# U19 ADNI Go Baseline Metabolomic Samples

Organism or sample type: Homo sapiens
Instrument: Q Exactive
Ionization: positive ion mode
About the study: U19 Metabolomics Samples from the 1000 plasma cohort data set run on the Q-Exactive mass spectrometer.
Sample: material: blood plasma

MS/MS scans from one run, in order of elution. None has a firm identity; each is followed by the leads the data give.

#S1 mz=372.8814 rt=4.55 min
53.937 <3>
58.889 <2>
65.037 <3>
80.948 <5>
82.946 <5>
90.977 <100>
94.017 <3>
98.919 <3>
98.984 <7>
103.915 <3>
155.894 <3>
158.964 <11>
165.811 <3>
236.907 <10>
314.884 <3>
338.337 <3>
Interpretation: Likely inorganic or metal-containing ion. Estimated probability 0.80.

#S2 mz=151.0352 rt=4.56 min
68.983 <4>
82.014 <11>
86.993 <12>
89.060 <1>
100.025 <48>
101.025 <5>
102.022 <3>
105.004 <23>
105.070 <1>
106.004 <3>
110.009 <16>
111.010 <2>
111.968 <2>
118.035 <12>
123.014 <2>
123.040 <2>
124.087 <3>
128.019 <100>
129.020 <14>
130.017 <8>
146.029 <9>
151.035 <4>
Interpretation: Reads as magnesium adduct ion (MgC5H7N2O2+). Estimated probability 0.79.

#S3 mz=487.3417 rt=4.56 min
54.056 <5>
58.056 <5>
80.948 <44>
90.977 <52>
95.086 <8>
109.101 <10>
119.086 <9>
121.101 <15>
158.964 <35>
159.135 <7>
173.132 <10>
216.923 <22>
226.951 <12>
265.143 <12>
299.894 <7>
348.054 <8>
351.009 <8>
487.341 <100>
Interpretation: By mass alone: 121.101 C9H13+, 119.086 C9H11+, 109.101 C8H13+, 95.086 C7H11+. No confident formula. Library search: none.

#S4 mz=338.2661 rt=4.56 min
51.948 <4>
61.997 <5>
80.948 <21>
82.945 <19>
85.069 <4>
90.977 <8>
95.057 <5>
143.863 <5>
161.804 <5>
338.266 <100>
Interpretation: Composition C18H37NNaO3+; not identified further. Another ion of the same compound would help confirm this.

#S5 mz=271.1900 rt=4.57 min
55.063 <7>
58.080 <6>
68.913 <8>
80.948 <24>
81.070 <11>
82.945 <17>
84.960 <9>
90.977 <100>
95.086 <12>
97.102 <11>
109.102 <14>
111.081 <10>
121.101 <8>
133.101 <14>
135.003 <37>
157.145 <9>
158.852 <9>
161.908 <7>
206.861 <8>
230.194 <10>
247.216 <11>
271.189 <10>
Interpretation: Composition C15H27O4+; not identified further. A better scan would help confirm this. Some main peaks are unassigned, so the spectrum may be mixed.

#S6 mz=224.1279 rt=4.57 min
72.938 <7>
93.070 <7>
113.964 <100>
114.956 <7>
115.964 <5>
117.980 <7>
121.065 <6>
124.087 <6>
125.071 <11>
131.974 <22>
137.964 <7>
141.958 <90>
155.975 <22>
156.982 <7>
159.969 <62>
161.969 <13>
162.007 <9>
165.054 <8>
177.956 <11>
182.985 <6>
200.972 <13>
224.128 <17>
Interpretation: Best ion formula, uncertain: C12H18NO3+. The call may need more than this one scan. Some main peaks are unassigned, so the spectrum may be mixed.

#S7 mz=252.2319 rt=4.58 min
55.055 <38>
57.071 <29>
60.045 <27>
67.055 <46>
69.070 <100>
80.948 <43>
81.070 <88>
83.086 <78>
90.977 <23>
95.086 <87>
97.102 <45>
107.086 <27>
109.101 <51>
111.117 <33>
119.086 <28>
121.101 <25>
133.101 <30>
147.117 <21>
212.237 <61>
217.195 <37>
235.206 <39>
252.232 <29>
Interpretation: Tentatively the lipid FA 16:2 amide (C16H29NO, [M+H]+). Estimated probability 0.53.
Fragment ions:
m/z 55.055 C4H7+
m/z 57.071 C4H9+
m/z 60.045 C2H6NO+
m/z 67.055 C5H7+
m/z 69.070 C5H9+
m/z 81.070 C6H9+
m/z 83.086 C6H11+
m/z 95.086 C7H11+
m/z 97.102 C7H13+
m/z 107.086 C8H11+
m/z 109.101 C8H13+
m/z 111.117 C8H15+
m/z 119.086 C9H11+
m/z 121.101 C9H13+
m/z 133.101 C10H13+
m/z 217.195 C16H25+ (H2O + NH3 lost)
m/z 235.206 C16H27O+ (NH3 lost)
m/z 252.232 precursor

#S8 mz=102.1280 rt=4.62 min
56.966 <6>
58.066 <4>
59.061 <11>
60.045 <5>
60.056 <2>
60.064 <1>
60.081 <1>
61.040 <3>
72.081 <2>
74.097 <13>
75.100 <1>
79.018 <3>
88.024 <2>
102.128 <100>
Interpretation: Tentatively Triethylamine, CCN(CC)CC (C6H15N, [M+H]+).

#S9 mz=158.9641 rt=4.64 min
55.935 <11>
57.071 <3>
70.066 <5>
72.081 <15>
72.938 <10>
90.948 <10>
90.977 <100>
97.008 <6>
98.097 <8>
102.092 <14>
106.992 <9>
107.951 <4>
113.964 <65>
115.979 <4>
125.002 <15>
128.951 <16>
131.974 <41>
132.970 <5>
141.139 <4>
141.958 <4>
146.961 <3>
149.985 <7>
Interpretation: Likely inorganic or metal-containing ion. Estimated probability 0.80.

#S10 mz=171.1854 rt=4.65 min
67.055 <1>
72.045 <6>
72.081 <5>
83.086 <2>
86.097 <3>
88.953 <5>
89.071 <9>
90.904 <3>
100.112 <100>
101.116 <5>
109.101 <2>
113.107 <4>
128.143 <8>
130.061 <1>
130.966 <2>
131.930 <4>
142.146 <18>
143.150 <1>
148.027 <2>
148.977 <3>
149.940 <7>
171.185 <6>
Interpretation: C10H23N2+; most likely C10H22N2 as [M+H]+. No structure assigned. Estimated probability 0.89.
Fragment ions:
m/z 72.081 C4H10N+ (C6H13N lost)
m/z 100.112 C6H14N+ (C4H9N lost)
m/z 113.107 C6H13N2+ (C4H10 lost)
m/z 128.143 C8H18N+ (C2H5N lost)
m/z 171.185 precursor
Ranked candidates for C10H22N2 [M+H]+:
N,N,N',N'-tetraethylethene-1,2-diamine, CCN(C=CN(CC)CC)CC: 0.17
none of these: 0.83

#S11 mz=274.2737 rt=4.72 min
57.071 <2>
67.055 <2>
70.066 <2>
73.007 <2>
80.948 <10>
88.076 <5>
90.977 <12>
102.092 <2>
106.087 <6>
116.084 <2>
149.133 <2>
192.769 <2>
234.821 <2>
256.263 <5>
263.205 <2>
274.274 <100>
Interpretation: Composition C16H36NO2+; not identified further.

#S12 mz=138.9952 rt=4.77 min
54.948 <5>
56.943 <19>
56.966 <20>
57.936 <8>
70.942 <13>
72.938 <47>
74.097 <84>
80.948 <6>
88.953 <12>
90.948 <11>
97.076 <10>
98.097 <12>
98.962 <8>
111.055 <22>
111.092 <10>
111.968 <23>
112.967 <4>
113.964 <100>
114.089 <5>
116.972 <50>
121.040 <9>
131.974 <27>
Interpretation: Likely inorganic or metal-containing ion. Estimated probability 0.80.

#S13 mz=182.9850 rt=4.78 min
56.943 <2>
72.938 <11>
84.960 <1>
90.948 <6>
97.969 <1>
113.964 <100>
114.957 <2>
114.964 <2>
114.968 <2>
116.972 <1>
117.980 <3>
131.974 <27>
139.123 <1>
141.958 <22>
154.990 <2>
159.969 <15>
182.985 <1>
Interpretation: Likely inorganic or metal-containing ion. Estimated probability 0.80.

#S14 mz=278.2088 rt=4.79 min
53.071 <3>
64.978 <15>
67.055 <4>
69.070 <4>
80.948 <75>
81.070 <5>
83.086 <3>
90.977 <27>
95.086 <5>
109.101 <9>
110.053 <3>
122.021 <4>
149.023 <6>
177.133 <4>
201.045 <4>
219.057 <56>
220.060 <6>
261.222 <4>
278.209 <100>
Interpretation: Composition C15H29NNaO2+; not identified further. Another ion of the same compound would help confirm this. Some main peaks are unassigned, so the spectrum may be mixed.

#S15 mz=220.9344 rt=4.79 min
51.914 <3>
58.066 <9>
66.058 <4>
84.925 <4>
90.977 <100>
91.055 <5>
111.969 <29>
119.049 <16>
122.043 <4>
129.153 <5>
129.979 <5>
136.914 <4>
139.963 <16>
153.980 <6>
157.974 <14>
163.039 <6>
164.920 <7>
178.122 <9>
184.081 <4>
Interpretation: Likely inorganic or metal-containing ion. Estimated probability 0.80.
